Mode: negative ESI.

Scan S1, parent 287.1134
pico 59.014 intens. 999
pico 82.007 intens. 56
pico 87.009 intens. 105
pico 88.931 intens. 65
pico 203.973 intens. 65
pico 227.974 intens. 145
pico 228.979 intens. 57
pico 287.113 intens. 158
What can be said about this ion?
Tentative composition C13H19O7-. The spectrum may be mixed. Retention 585 s. Energy setting: 30.
Fragment ions: m/z 59.014 C2H3O2-; m/z 87.009 C3H3O3-; m/z 287.113 precursor

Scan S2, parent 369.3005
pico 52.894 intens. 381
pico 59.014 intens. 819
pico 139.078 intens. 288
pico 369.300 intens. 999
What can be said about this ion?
Ion C22H41O4-, likely [M-H]- of C22H42O4; structure open. The spectrum may be mixed. Retention 587 s. Energy setting: 30.
Fragment ions: m/z 59.014 C2H3O2-; m/z 369.300 precursor

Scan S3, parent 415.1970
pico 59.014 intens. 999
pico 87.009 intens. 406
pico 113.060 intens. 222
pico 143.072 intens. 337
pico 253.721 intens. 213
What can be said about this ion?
Tentative composition C20H31O9-. The spectrum may be mixed. Retention 590 s. Energy setting: 30.
Fragment ions: m/z 59.014 C2H3O2-; m/z 87.009 C3H3O3-; m/z 113.060 C6H9O2-; m/z 143.072 C7H11O3-

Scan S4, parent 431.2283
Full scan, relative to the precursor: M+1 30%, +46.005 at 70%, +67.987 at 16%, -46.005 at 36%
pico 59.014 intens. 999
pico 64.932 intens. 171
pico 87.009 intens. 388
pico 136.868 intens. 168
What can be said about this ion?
Tentative composition C21H35O9-. Retention 586 s. Energy setting: 30.
Fragment ions: m/z 59.014 C2H3O2-; m/z 87.009 C3H3O3-

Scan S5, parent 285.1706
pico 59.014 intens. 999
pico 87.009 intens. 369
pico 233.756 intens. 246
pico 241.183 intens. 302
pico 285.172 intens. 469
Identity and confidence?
Tentative composition C15H25O5-. The spectrum may be mixed. Retention 587 s. Energy setting: 30.
Fragment ions: m/z 59.014 C2H3O2-; m/z 87.009 C3H3O3-; m/z 285.172 precursor

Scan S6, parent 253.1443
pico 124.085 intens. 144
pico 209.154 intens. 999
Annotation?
Ion C14H21O4-, likely [M-H]- of C14H22O4; structure open. This scan alone may not settle the call. The spectrum may be mixed. Retention 588 s. Energy setting: 30.
Fragment ions: m/z 209.154 C13H21O2- loss of CO2
Structure candidates for C14H22O4 [M-H]-, most likely first: C=C1C(=O)OC(CCCCCCCC)C1C(=O)O (23%); 4-methyl-2-octyl-5-oxo-2H-furan-3-carboxylic acid, CCCCCCCCC1OC(=O)C(C)=C1C(=O)O (4%); something else (73%)

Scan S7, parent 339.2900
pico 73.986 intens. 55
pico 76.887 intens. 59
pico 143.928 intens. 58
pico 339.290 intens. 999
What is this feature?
Tentative composition C21H39O3-. The spectrum may be mixed. Retention 590 s. Energy setting: 30.

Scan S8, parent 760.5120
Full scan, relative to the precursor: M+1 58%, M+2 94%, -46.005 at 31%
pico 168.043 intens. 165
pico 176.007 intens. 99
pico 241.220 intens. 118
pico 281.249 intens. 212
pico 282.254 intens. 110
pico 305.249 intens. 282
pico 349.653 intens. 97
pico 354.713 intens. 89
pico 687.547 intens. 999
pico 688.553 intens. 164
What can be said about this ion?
Ion formula C40H75NO10P-; adduct and structure open. This scan alone may not settle the call. Retention 585 s. Energy setting: 30.

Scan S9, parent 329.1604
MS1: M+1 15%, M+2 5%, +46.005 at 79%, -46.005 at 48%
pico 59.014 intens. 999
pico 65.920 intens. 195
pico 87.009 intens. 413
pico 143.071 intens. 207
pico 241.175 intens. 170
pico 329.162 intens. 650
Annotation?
Tentative composition C16H25O7-. This scan alone may not settle the call. Retention 587 s. Energy setting: 30.
Fragment ions: m/z 59.014 C2H3O2-; m/z 87.009 C3H3O3-; m/z 143.071 C7H11O3-; m/z 329.162 precursor

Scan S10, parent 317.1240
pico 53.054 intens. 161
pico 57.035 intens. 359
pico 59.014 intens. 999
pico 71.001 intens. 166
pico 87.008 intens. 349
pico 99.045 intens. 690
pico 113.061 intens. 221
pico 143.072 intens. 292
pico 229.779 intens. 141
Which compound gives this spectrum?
Tentative composition C14H21O8-. The spectrum may be mixed. Retention 590 s. Energy setting: 30.
Fragment ions: m/z 57.035 C3H5O-; m/z 59.014 C2H3O2-; m/z 87.008 C3H3O3-; m/z 99.045 C5H7O2-; m/z 113.061 C6H9O2-; m/z 143.072 C7H11O3-

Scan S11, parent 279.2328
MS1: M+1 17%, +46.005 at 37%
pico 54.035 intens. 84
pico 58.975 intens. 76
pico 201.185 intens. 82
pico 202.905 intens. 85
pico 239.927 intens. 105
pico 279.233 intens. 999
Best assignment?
Tentative composition C18H31O2-. This scan alone may not settle the call. Retention 586 s. Energy setting: 30.

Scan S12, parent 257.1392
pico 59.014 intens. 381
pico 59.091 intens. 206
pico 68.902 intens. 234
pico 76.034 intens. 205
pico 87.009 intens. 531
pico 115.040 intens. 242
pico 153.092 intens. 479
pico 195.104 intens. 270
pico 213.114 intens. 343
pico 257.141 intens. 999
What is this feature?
Tentative composition C13H21O5-. The spectrum may be mixed. Retention 588 s. Energy setting: 30.
Fragment ions: m/z 59.014 C2H3O2-; m/z 87.009 C3H3O3-; m/z 115.040 C5H7O3-; m/z 153.092 C9H13O2-; m/z 257.141 precursor

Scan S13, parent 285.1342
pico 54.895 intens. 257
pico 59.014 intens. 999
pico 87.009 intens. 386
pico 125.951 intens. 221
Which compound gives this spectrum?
Tentative composition C14H21O6-. The spectrum may be mixed. Retention 588 s. Energy setting: 30.
Fragment ions: m/z 59.014 C2H3O2-; m/z 87.009 C3H3O3-

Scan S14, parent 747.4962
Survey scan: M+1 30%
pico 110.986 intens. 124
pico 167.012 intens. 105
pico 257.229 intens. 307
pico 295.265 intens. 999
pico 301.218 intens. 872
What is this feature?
[M-H]- of C43H73O8P; a weak lead is CCC=CCC=CCC=CCC=CCC=CCCCC(=O)OC(COC(=O)CCCCCCCC=CCCCCCCCCC)COP(=O)(O)OC or something close to it. Likely class: Glycerophospholipids. Retention 587 s. Energy setting: 30.
Fragment ions: m/z 110.986 CH4O4P-; m/z 167.012 C4H8O5P-; m/z 295.265 C19H35O2-; m/z 301.218 C20H29O2-
Structure candidates for C43H73O8P [M-H]-, most likely first: CCC=CCC=CCC=CCC=CCC=CCCCC(=O)OC(COC(=O)CCCCCCCC=CCCCCCCCCC)COP(=O)(O)OC (62%); CCC=CCC=CCC=CCC=CCCCCC(=O)OC(COC(=O)CCCCCCCCCC=CCC=CCCCCCC)COP(=O)(O)OC (4%); something else (34%)

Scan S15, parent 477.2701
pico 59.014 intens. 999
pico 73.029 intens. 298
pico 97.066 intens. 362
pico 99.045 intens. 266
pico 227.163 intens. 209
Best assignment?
Tentative composition C23H41O10-. This ion alone may not settle the call. The spectrum may be mixed. Retention 585 s. Energy setting: 30.
Fragment ions: m/z 59.014 C2H3O2-; m/z 73.029 C3H5O2-; m/z 97.066 C6H9O-; m/z 99.045 C5H7O2-

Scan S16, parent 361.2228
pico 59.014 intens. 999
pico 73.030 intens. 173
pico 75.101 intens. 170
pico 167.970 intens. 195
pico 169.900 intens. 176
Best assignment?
Tentative composition C18H33O7-. The spectrum may be mixed. Retention 590 s. Energy setting: 30.
Fragment ions: m/z 59.014 C2H3O2-; m/z 73.030 C3H5O2-

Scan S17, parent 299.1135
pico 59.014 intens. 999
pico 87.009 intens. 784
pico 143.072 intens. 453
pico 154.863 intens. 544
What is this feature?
Tentative composition C14H19O7-. The spectrum may be mixed. Retention 587 s. Energy setting: 30.
Fragment ions: m/z 59.014 C2H3O2-; m/z 87.009 C3H3O3-

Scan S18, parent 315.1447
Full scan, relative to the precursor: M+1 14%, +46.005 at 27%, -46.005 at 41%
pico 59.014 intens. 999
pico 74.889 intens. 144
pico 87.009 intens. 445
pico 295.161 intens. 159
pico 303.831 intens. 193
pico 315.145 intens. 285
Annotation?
Tentative composition C15H23O7-. Retention 586 s. Energy setting: 30.
Fragment ions: m/z 59.014 C2H3O2-; m/z 87.009 C3H3O3-; m/z 315.145 precursor

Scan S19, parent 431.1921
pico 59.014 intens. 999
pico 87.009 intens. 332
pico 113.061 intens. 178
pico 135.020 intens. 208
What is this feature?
Ion formula C20H31O10-; adduct and structure open. This scan alone may not settle the call. The spectrum may be mixed. Retention 585 s. Energy setting: 30.
Fragment ions: m/z 59.014 C2H3O2-; m/z 87.009 C3H3O3-; m/z 113.061 C6H9O2-

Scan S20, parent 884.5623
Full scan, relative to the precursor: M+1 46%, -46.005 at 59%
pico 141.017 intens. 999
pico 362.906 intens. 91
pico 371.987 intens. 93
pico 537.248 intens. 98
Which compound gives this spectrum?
Tentative composition C47H83NO12P-. This ion alone may not settle the call. Some main peaks are unassigned, so the spectrum may be mixed. Retention 585 s. Energy setting: 30.

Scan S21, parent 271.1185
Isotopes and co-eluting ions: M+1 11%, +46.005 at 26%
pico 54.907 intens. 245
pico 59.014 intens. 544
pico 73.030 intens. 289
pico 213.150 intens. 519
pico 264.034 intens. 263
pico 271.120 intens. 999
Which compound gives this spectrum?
Tentative composition C13H19O6-. Retention 589 s. Energy setting: 30.

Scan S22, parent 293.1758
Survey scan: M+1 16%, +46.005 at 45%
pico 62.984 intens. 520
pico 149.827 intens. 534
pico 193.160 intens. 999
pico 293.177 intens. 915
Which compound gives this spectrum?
Ion formula C17H25O4-; adduct and structure open. Retention 590 s. Energy setting: 30.

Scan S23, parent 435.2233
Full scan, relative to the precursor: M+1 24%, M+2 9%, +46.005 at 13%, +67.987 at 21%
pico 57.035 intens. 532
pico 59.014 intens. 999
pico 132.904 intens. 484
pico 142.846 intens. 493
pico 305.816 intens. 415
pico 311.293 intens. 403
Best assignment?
Ion formula C20H35O10-; adduct and structure open. This scan alone may not settle the call. Some main peaks are unassigned, so the spectrum may be mixed. Retention 588 s. Energy setting: 30.

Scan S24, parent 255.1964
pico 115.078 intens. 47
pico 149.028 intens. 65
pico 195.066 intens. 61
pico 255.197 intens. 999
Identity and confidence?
Ion formula C15H27O3-; adduct and structure open. This scan alone may not settle the call. The spectrum may be mixed. Retention 586 s. Energy setting: 30.

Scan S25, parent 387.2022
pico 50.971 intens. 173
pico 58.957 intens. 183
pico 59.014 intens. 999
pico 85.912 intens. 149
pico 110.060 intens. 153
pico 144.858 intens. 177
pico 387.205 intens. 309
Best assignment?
Ion formula C19H31O8-; adduct and structure open. This scan alone may not settle the call. The spectrum may be mixed. Retention 588 s. Energy setting: 30.
Fragment ions: m/z 59.014 C2H3O2-; m/z 387.205 precursor

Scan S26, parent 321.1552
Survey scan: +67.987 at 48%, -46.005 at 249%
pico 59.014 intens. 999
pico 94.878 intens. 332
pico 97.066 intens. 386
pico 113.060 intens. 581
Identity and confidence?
Tentative composition C14H25O8-. Retention 587 s. Energy setting: 30.
Fragment ions: m/z 59.014 C2H3O2-; m/z 97.066 C6H9O-; m/z 113.060 C6H9O2-

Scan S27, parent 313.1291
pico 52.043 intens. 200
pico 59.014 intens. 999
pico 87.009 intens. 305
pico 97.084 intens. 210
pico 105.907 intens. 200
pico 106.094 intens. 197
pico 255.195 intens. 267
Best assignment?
Tentative composition C15H21O7-. This scan alone may not settle the call. The spectrum may be mixed. Retention 585 s. Energy setting: 30.
Fragment ions: m/z 59.014 C2H3O2-; m/z 87.009 C3H3O3-

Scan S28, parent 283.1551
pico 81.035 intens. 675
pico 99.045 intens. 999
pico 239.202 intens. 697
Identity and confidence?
Tentative composition C15H23O5-. The spectrum may be mixed. Retention 588 s. Energy setting: 30.
Fragment ions: m/z 81.035 C5H5O-; m/z 99.045 C5H7O2-

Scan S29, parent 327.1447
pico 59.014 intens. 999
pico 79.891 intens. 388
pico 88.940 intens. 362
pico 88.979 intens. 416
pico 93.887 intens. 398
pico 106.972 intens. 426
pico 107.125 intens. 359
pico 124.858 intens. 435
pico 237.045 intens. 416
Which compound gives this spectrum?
Ion formula C16H23O7-; adduct and structure open. This scan alone may not settle the call. The spectrum may be mixed. Retention 590 s. Energy setting: 30.

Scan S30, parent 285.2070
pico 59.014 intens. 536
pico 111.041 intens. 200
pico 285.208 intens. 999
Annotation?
Ion formula C16H29O4-; adduct and structure open. This scan alone may not settle the call. The spectrum may be mixed. Retention 586 s. Energy setting: 30.
Fragment ions: m/z 59.014 C2H3O2-; m/z 285.208 precursor

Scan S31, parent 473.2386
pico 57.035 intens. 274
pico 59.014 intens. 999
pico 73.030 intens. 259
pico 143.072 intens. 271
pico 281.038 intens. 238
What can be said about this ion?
Tentative composition C23H37O10-. The spectrum may be mixed. Retention 589 s. Energy setting: 30.
Fragment ions: m/z 57.035 C3H5O-; m/z 59.014 C2H3O2-; m/z 73.030 C3H5O2-; m/z 143.072 C7H11O3-

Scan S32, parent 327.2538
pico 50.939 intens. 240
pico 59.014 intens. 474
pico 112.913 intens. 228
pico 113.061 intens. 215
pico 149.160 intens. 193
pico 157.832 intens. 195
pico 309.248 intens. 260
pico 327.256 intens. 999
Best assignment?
Ion formula C19H35O4-; adduct and structure open. This scan alone may not settle the call. The spectrum may be mixed. Retention 585 s. Energy setting: 30.

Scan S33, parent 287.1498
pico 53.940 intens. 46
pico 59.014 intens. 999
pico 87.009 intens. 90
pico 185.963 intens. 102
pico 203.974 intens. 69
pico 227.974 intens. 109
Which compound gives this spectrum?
Tentative composition C14H23O6-. The spectrum may be mixed. Retention 589 s. Energy setting: 30.
Fragment ions: m/z 59.014 C2H3O2-; m/z 87.009 C3H3O3-

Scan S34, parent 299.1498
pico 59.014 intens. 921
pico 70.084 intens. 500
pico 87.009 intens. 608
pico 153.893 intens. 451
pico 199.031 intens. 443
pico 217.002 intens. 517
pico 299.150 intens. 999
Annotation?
Ion formula C15H23O6-; adduct and structure open. This scan alone may not settle the call. The spectrum may be mixed. Retention 588 s. Energy setting: 30.

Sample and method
Sample origin: Caenorhabditis elegans
Instrument: Thermo Orbitrap ID-X Tribrid
Study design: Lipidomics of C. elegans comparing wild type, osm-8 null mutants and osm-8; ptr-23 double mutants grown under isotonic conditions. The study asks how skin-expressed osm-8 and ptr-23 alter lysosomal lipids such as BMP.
Sample metadata: genotype: osm-8(dr170) ptr-23(dr180) double mutant; material: whole worms (day 1 adults); time: day 1 adult; method: negative mode lipidomics, C18; medium: NGM plates with OP50, 51 mM NaCl
Dataset: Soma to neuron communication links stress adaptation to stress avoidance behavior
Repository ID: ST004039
